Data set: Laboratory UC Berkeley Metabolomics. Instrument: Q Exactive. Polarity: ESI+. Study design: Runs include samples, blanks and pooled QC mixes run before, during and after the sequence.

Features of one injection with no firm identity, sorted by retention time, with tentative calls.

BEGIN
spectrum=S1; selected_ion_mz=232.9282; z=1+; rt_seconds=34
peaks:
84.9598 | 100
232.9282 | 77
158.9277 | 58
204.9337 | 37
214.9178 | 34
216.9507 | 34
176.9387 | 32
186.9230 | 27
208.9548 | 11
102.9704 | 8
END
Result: Reads as inorganic or metal-containing ion.

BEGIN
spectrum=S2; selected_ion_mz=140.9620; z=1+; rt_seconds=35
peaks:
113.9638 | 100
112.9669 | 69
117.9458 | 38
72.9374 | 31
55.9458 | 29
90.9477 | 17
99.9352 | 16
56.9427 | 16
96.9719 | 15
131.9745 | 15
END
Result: Reads as inorganic or metal-containing ion.

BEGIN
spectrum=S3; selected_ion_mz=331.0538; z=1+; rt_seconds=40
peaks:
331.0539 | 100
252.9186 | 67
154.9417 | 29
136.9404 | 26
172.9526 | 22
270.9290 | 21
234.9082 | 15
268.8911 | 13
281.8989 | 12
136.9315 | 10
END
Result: Reads as inorganic or metal-containing ion.

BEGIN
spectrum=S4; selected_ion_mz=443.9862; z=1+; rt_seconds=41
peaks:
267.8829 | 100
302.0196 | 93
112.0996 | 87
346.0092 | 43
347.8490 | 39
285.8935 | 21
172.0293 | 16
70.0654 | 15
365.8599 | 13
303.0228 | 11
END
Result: Precursor loses H3PO4 to 346.0092. Small ions: 70.0654 C4H8N+.

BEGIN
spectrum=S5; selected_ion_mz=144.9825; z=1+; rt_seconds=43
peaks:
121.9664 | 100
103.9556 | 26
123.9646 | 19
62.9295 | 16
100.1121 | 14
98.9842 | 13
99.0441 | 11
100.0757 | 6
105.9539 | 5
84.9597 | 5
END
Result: Reads as inorganic or metal-containing ion.

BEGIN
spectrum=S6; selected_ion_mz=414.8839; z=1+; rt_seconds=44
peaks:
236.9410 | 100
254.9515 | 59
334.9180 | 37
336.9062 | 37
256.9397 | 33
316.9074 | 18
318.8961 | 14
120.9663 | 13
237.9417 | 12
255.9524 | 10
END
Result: Reads as inorganic or metal-containing ion.

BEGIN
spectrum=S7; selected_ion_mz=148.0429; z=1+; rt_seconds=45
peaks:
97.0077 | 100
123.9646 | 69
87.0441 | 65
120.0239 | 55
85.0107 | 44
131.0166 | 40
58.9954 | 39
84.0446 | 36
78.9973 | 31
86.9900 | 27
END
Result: Tentative composition C5H10NO2S+.

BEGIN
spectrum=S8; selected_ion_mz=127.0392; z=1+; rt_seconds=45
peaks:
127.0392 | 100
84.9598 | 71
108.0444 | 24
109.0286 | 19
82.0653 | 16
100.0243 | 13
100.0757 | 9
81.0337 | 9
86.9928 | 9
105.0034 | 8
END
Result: Ion formula C6H7O3+; adduct and structure open.

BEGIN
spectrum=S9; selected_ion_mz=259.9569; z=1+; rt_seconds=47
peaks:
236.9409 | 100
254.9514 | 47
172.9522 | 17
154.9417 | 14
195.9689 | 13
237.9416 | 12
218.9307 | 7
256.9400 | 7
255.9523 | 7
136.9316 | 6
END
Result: Reads as inorganic or metal-containing ion.

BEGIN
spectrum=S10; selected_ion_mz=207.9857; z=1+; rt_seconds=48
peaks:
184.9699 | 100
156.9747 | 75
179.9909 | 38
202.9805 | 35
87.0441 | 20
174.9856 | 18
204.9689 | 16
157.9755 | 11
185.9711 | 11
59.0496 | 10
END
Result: Reads as inorganic or metal-containing ion.

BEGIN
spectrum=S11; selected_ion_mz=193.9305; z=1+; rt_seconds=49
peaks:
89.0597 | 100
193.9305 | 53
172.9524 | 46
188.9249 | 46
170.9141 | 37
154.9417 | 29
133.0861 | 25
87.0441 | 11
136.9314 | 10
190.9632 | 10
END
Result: Unassigned.

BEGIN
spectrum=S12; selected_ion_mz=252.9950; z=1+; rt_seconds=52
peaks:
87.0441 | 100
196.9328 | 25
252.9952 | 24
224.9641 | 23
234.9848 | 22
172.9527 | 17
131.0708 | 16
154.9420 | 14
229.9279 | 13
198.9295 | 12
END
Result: Precursor loses H2O to 234.9848, C2H4 to 224.9641, C4H8 to 196.9328. Candidate ion formulas, none certain: C6H9N2O5S2+ (44% of fragment height).

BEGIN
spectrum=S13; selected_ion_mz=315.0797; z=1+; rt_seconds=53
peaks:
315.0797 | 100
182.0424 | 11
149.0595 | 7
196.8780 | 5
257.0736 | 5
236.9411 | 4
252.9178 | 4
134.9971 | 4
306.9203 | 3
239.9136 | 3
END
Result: [M+Na]+ of C10H16N2O8, probably EDTA, O=C(O)CN(CCN(CC(=O)O)CC(=O)O)CC(=O)O.

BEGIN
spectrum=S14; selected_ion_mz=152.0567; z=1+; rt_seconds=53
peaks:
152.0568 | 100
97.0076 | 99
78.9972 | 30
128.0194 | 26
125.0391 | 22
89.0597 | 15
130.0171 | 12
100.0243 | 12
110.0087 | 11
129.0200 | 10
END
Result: Tentative composition C5H6N5O+. A better scan would help confirm this. Some main peaks are unassigned, so the spectrum may be mixed.

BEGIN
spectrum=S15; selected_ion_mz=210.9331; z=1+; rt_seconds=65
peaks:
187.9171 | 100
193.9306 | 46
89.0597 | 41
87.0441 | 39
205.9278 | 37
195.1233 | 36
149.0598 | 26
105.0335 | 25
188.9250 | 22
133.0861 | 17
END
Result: No annotation.

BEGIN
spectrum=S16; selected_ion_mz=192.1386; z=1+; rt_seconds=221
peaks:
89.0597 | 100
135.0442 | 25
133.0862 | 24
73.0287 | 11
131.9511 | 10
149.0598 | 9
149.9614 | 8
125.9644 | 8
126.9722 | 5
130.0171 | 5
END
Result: No confident match or formula.

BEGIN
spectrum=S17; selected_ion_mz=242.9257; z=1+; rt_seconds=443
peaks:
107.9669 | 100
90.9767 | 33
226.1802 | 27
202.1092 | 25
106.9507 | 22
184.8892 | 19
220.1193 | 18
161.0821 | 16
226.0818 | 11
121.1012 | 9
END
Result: No confident match or formula.

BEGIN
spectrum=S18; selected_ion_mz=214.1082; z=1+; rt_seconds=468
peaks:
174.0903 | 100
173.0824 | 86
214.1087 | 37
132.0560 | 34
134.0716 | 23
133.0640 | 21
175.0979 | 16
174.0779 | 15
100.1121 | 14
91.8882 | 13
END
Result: Tentative composition C11H12N5+. A better scan would help confirm this.
Peak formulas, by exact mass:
132.0560 = C7H6N3+ loss of C4H6N2
133.0640 = C7H7N3+•
134.0716 = C7H8N3+ loss of C4H4N2
173.0824 = C9H9N4+ loss of C2H3N
174.0779 = C8H8N5+ loss of C3H4
174.0903 = C9H10N4+•
175.0979 = C9H11N4+ loss of C2HN
214.1087 = C11H12N5+ precursor

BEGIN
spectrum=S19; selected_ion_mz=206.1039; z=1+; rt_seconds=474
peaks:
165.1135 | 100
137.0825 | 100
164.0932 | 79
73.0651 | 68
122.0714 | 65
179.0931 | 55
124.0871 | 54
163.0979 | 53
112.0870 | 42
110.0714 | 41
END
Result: Tentative composition C9H12N5O+.
Peak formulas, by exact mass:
73.0651 = C4H9O+
110.0714 = C5H8N3+ loss of C4H4N2O
112.0870 = C5H10N3+ loss of C4H2N2O
122.0714 = C6H8N3+ loss of C3H4N2O
124.0871 = C6H10N3+ loss of C3H2N2O
137.0825 = C6H9N4+ loss of C3H3NO
163.0979 = C8H11N4+ loss of HNCO
164.0932 = C7H10N5+ loss of C2H2O
179.0931 = C8H11N4O+ loss of HCN
